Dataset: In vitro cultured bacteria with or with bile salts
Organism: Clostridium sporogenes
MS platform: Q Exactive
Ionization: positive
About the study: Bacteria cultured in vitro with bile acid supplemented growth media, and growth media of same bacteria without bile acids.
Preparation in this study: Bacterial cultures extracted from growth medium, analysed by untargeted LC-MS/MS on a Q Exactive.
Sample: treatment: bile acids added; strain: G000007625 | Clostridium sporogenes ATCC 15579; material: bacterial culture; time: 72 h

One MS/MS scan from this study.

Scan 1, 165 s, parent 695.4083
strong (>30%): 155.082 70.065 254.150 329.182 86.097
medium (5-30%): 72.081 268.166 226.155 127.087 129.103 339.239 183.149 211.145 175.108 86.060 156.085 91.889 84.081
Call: Low-mass fragments fit 155.082 C7H11N2O2+, 129.103 C6H13N2O+, 127.087 C6H11N2O+, 86.097 C5H12N+, 86.060 C4H8NO+, 84.081 C5H10N+, 72.081 C4H10N+, 70.065 C4H8N+. Formula: undetermined. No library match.
